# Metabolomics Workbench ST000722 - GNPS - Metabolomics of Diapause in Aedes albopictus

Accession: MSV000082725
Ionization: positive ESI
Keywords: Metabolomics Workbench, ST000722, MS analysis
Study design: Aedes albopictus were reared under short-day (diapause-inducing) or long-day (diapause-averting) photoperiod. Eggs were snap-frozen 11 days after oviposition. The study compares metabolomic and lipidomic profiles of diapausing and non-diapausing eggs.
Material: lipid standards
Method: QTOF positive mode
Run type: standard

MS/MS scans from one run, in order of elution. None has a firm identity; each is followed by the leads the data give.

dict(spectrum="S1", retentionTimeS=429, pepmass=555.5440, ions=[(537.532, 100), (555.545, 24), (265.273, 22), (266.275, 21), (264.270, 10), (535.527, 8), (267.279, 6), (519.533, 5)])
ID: Losses from the precursor: H2O to 537.532. Candidate ion formulas, none certain: C34H71N2O3+, score 0.90. If right, neutral C34H70N2O3, [M+H]+. Under C34H71N2O3+: assigned ions: 537.532 C34H69N2O2+, 264.270 C18H34N+.

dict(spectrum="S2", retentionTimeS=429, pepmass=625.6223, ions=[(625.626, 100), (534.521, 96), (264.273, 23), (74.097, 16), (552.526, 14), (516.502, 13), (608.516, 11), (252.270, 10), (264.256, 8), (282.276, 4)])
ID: Low-mass fragments fit 74.097 C4H12N+. Candidate ion formulas, none certain: C39H81N2O3+, score 0.11.

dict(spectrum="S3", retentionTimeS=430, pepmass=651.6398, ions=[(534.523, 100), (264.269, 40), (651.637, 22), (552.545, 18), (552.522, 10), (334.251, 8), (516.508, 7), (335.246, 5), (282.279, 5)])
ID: Probably Cer 41:2;O2, C41H79NO3, as [M+NH4]+.
Fragment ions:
264.269: C18H34N+
282.279: C18H36NO+
534.523: C35H68NO2+
651.637: precursor

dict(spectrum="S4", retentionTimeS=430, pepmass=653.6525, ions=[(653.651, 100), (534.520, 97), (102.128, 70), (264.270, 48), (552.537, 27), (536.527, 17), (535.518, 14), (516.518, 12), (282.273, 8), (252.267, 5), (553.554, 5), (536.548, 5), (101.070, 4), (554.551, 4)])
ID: Low-mass fragments fit 102.128 C6H16N+. Candidate ion formulas, none certain: C41H85N2O3+, score 0.22.

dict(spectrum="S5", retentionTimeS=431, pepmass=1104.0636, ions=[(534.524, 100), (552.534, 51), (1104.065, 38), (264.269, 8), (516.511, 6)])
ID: Ion formula probably C70H139N2O6+. Some main peaks are unassigned, so the spectrum may be mixed.

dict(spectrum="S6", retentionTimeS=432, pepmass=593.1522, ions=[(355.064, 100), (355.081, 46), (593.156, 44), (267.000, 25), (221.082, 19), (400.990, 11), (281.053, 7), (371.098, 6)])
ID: Reads as siloxane background ion.

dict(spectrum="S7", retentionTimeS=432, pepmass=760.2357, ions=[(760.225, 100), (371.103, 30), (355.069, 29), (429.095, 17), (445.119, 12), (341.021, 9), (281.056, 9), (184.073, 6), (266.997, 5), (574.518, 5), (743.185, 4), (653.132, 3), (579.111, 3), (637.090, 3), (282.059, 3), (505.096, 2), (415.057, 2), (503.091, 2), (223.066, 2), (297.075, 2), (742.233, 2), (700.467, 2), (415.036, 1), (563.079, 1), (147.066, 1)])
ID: Reads as siloxane background ion. This scan alone may not settle the call.

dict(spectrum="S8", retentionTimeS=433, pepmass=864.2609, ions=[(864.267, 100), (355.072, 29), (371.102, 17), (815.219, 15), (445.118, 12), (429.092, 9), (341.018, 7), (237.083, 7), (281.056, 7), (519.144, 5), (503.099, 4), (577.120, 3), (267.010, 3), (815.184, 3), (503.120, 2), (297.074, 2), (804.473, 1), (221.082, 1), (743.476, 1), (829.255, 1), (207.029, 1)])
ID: Reads as siloxane background ion.

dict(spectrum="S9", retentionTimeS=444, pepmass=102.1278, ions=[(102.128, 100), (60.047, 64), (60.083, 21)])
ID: Ion formula probably C6H16N+.

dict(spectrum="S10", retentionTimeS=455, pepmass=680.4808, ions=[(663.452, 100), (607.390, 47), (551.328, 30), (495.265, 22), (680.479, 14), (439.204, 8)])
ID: Likely Tris(2,4-di-tert-butylphenyl)phosphate, CC(C)(C)c1ccc(OP(=O)(Oc2ccc(C(C)(C)C)cc2C(C)(C)C)Oc2ccc(C(C)(C)C)cc2C(C)(C)C)c(C(C)(C)C)c1 (C42H63O4P, [M+NH4]+). Class: Organic phosphoric acids and derivatives.
Possible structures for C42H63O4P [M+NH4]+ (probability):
Tris(2,4-di-tert-butylphenyl)phosphate, CC(C)(C)c1ccc(OP(=O)(Oc2ccc(C(C)(C)C)cc2C(C)(C)C)Oc2ccc(C(C)(C)C)cc2C(C)(C)C)c(C(C)(C)C)c1, p=0.73
tris(3,5-ditert-butylphenyl) phosphate, CC(C)(C)c1cc(OP(=O)(Oc2cc(C(C)(C)C)cc(C(C)(C)C)c2)Oc2cc(C(C)(C)C)cc(C(C)(C)C)c2)cc(C(C)(C)C)c1, p=0.04
something else, p=0.23
Fragment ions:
439.204: C26H32O4P+
495.265: C30H40O4P+
551.328: C34H48O4P+
607.390: C38H56O4P+ (loss of C4H11N)
663.452: C42H64O4P+ (loss of NH3)
680.479: precursor

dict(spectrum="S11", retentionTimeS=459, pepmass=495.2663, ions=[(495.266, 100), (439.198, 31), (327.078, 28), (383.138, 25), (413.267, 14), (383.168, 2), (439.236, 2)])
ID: Ion formula C30H40O4P+; adduct and structure open.
Fragment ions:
327.078: C18H16O4P+
383.138: C22H24O4P+
439.236: C27H36O3P+ (loss of C3H4O)
495.266: precursor

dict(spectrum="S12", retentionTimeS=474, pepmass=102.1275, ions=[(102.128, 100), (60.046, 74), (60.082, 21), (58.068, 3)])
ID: Ion formula probably C6H16N+.

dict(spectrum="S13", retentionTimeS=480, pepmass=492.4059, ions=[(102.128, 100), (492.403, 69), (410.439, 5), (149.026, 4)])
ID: Ion formula probably C30H54NO4+.

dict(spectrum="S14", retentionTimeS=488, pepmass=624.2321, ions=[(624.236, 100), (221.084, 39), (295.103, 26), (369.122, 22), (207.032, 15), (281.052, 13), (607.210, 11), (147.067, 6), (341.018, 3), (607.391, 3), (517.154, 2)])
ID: Reads as siloxane background ion.

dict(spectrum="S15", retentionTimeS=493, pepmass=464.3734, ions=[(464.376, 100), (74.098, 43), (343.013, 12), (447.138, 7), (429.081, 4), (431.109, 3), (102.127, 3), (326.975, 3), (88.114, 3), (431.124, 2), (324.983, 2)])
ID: Low-mass fragments fit 102.127 C6H16N+, 74.098 C4H12N+. Candidate ion formulas, none certain: C28H50NO4+, score 0.14.

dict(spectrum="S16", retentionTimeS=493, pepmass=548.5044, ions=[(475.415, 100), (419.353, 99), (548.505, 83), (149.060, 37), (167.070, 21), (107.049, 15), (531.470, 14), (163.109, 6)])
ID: Likely Irganox 1076, CCCCCCCCCCCCCCCCCCOC(=O)CCc1cc(C(C)(C)C)c(O)c(C(C)(C)C)c1 or a close isomer (C35H62O3, [M+NH4]+).
Possible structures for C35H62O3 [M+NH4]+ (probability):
Irganox 1076, CCCCCCCCCCCCCCCCCCOC(=O)CCc1cc(C(C)(C)C)c(O)c(C(C)(C)C)c1, p=0.81
something else, p=0.19
Fragment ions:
107.049: C7H7O+
149.060: C9H9O2+
167.070: C9H11O3+
419.353: C27H47O3+
475.415: C31H55O3+ (loss of C4H11N)
548.505: precursor
